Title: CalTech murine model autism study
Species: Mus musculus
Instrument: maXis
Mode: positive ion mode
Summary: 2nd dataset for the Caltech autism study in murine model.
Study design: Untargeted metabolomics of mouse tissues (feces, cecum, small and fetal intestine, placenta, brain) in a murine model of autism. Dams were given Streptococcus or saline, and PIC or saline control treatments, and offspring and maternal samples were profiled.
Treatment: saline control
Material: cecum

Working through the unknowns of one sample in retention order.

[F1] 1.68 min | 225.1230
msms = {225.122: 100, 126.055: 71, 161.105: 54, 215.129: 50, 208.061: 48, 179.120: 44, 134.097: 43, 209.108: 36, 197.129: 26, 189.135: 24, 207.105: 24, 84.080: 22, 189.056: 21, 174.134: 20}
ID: Tentative composition C11H17N2O3+.

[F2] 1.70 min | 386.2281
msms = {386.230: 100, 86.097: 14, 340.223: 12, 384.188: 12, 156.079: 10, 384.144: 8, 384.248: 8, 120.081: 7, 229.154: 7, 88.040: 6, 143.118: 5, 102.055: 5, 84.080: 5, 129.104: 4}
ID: Tentative composition C18H32N3O6+. Confidence 0.61.
Peaks:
  84.080 C5H10N+
  86.097 C5H12N+
  102.055 C4H8NO2+
  120.081 C8H10N+
  143.118 C7H15N2O+
  229.154 C11H21N2O3+
  340.223 C17H30N3O4+ loss of CH2O2
  386.230 C18H32N3O6+ (precursor)

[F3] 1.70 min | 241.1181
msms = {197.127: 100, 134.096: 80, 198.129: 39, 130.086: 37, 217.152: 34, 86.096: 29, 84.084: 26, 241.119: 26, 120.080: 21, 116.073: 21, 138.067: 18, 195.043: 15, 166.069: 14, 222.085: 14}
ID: Tentative composition C11H17N2O4+. This scan alone may not settle the call.

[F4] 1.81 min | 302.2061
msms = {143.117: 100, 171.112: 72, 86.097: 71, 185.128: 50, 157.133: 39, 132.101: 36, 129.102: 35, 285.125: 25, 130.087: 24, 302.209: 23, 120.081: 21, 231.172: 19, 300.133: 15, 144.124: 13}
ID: Ion C14H28N3O4+, likely [M+H]+ of C14H27N3O4; structure open. This scan alone may not settle the call. Confidence 0.89.
Ranked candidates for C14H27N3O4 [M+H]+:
  Ala-Leu-Val, CC(C)CC(NC(=O)C(C)N)C(=O)NC(C(=O)O)C(C)C (15%)
  Ala-Ile-Val, CCC(C)C(NC(=O)C(C)N)C(=O)NC(C(=O)O)C(C)C (8%)
  Ala-Val-Leu, CC(C)CC(NC(=O)C(NC(=O)C(C)N)C(C)C)C(=O)O (3%)
  other (74%)
Peaks:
  120.081 C8H10N+
  129.102 C6H13N2O+
  132.101 C6H14NO2+
  143.117 C7H15N2O+
  157.133 C8H17N2O+
  171.112 C8H15N2O2+
  185.128 C9H17N2O2+
  302.209 C14H28N3O4+ (precursor)

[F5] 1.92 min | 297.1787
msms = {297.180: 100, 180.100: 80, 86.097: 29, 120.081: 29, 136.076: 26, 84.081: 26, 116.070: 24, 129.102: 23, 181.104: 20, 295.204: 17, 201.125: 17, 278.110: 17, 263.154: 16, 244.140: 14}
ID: Small ions: 129.102 C6H13N2O+, 116.070 C5H10NO2+, 86.097 C5H12N+, 84.081 C5H10N+. Commonly read as 86.097 (leucine or isoleucine immonium), 84.081 (lysine or pipecolate immonium), though other structures fit.

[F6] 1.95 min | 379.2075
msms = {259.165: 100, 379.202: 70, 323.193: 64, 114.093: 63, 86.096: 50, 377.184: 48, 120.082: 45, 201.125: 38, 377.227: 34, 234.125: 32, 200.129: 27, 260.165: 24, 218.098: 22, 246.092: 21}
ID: Small ions: 86.096 C5H12N+. Commonly read as 86.096 (leucine or isoleucine immonium), though other structures fit.

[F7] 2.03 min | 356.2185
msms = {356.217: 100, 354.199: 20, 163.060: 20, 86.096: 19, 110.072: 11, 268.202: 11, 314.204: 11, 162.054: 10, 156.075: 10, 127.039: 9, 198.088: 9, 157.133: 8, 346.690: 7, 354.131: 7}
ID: Tentative composition C17H30N3O5+. The call may need more than this one scan.

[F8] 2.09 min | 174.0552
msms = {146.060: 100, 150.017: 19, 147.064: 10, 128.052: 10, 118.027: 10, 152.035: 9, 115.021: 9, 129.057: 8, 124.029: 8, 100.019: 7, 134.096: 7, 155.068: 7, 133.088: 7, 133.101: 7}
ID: The ion is C10H8NO2+. This scan alone may not settle the call. Confidence 0.91.
Ranked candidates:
  (2-oxo-2,3-dihydro-1H-indol-3-yl)acetic acid, O=C(O)CC1C(O)=Nc2ccccc21 as [M+H-H2O]+ (21%)
  N-Phenylmaleimide, O=C1C=CC(=O)N1c1ccccc1 as [M+H]+ (3%)
  other (76%)
Peaks:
  146.060 C9H8NO+ loss of CO

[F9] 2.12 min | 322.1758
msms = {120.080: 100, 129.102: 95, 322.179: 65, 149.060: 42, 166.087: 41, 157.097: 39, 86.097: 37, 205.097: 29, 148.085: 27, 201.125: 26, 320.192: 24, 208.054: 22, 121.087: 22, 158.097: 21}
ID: Small ions: 157.097 C7H13N2O2+, 129.102 C6H13N2O+, 120.080 C8H10N+. Commonly read as 120.080 (phenylalanine immonium), though other structures fit. Tentative formulas, best first: C16H24N3O4+ (44% of fragment height).

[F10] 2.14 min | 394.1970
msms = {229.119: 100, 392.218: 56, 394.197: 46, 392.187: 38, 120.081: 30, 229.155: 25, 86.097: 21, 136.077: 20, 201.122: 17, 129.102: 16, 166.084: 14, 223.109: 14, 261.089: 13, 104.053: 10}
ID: Ion C19H28N3O6+, likely [M+H]+ of C19H27N3O6; structure open.

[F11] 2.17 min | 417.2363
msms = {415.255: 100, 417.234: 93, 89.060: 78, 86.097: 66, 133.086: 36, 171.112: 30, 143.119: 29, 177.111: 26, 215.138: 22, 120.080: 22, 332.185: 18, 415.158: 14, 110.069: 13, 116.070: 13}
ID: Small ions: 171.112 C8H15N2O2+, 133.086 C6H13O3+, 116.070 C5H10NO2+, 89.060 C4H9O2+, 86.097 C5H12N+. Commonly read as 133.086 (polyethylene glycol unit), 89.060 (polyethylene glycol unit), 86.097 (leucine or isoleucine immonium), though other structures fit.

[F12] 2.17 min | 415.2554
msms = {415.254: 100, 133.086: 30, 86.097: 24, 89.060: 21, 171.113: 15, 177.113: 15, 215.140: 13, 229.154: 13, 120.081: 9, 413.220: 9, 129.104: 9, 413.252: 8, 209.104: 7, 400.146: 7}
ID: Small ions: 171.113 C8H15N2O2+, 133.086 C6H13O3+, 120.081 C8H10N+, 86.097 C5H12N+. Commonly read as 133.086 (polyethylene glycol unit), 120.081 (phenylalanine immonium), 86.097 (leucine or isoleucine immonium), though other structures fit.

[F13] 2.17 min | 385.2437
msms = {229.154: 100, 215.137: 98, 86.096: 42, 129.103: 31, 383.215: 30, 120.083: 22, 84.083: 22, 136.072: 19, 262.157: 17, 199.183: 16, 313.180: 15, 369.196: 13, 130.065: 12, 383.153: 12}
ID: Small ions: 130.065 C9H8N+.

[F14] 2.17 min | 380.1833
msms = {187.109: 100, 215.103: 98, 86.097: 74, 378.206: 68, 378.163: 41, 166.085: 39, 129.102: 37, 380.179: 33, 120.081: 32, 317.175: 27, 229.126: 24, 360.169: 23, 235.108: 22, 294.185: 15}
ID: Tentative composition C21H27NNaO4+.

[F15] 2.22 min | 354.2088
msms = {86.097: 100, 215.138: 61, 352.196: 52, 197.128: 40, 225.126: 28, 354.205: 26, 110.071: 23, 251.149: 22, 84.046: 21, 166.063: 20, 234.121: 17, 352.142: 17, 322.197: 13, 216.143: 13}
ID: Small ions: 110.071 C5H8N3+, 86.097 C5H12N+. Commonly read as 110.071 (histidine immonium), 86.097 (leucine or isoleucine immonium), though other structures fit.

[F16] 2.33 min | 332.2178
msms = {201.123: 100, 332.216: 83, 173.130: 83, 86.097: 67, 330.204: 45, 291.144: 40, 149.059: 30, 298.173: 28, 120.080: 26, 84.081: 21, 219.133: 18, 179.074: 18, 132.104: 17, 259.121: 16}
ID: Small ions: 120.080 C8H10N+, 84.081 C5H10N+. Commonly read as 120.080 (phenylalanine immonium), 84.081 (lysine or pipecolate immonium), though other structures fit.

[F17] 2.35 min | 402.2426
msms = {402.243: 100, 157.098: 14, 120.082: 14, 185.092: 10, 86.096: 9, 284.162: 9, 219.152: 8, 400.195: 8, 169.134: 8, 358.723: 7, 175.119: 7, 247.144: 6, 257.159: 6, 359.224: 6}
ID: Small ions: 169.134 C9H17N2O+, 86.096 C5H12N+. Commonly read as 86.096 (leucine or isoleucine immonium), though other structures fit.

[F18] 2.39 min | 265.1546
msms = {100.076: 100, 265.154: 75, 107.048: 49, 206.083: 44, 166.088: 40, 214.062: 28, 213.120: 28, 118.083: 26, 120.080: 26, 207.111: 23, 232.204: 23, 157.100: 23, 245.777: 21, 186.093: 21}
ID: Tentative composition C14H21N2O3+. Much of the strong signal is not assigned to this ion.

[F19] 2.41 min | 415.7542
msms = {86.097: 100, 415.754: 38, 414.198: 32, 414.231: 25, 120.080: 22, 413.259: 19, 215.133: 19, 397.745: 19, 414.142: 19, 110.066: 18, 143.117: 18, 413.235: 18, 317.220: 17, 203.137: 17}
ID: Small ions: 120.080 C8H10N+. Commonly read as 120.080 (phenylalanine immonium), though other structures fit.

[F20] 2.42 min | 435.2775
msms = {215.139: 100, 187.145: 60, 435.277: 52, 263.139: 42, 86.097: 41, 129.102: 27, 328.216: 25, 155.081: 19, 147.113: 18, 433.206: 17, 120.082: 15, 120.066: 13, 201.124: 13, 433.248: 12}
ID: Small ions: 155.081 C7H11N2O2+, 147.113 C6H15N2O2+, 129.102 C6H13N2O+, 120.066 C4H10NO3+.

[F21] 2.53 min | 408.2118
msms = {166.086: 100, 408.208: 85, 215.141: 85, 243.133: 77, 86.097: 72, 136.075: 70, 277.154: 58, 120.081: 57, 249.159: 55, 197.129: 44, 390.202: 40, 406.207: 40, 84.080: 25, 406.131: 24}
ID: Losses from the precursor: H2O to 390.202. Small ions: 166.086 C9H12NO2+, 136.075 C8H10NO+, 84.080 C5H10N+. Commonly read as 136.075 (tyrosine immonium), 84.080 (lysine or pipecolate immonium), though other structures fit.

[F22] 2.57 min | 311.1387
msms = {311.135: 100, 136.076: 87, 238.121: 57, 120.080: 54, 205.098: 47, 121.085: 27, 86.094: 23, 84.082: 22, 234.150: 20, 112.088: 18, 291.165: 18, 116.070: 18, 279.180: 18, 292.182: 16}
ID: Small ions: 136.076 C8H10NO+, 121.085 C5H13O3+. Commonly read as 136.076 (tyrosine immonium), though other structures fit.

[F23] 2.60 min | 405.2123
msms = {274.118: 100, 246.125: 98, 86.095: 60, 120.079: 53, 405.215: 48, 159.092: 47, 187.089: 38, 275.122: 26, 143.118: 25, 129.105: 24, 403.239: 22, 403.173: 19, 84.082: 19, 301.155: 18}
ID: Small ions: 159.092 C10H11N2+, 143.118 C7H15N2O+. Commonly read as 159.092 (tryptophan immonium), though other structures fit.

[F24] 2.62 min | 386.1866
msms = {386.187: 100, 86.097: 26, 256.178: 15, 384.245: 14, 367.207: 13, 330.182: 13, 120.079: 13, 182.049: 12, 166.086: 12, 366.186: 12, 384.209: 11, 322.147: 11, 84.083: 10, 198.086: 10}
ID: Small ions: 166.086 C9H12NO2+, 86.097 C5H12N+. Commonly read as 86.097 (leucine or isoleucine immonium), though other structures fit.

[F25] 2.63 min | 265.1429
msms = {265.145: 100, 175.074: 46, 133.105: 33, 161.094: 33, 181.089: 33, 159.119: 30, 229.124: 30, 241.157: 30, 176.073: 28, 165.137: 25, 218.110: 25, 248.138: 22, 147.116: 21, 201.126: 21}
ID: Tentative composition C15H21O4+. Much of the strong signal is not assigned to this ion.

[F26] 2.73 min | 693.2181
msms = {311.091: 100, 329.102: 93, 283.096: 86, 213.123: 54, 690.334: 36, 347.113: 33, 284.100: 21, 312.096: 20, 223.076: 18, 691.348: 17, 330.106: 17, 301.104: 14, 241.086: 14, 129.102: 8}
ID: Tentative composition C36H37O14+. Another ion of the same compound would help confirm this. Confidence 0.68.
Peaks:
  241.086 C15H13O3+
  283.096 C17H15O4+
  311.091 C18H15O5+
  329.102 C18H17O6+
  347.113 C18H19O7+

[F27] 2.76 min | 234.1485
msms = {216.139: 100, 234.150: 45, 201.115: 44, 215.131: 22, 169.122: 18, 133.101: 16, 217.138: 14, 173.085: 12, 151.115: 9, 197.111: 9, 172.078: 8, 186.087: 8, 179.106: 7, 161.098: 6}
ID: The ion is C14H20NO2+. This scan alone may not settle the call. Confidence 0.98.
Peaks:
  133.101 C10H13+
  169.122 C10H17O2+ loss of C4H3N
  179.106 C11H15O2+ loss of C3H5N
  201.115 C13H15NO+•
  215.131 C14H17NO+•
  216.139 C14H18NO+ loss of H2O
  234.150 C14H20NO2+ (precursor)

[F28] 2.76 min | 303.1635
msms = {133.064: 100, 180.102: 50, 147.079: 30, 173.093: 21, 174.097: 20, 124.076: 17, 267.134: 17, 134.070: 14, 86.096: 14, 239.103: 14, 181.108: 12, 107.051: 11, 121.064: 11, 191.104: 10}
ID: Small ions: 86.096 C5H12N+.

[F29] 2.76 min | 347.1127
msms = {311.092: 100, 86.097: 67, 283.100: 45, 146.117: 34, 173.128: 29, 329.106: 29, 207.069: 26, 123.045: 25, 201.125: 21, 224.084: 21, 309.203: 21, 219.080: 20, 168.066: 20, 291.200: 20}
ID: Losses from the precursor: 2 H2O to 311.092. Small ions: 173.128 C8H17N2O2+, 168.066 C8H10NO3+, 146.117 C7H16NO2+, 86.097 C5H12N+. Commonly read as 86.097 (leucine or isoleucine immonium), though other structures fit.
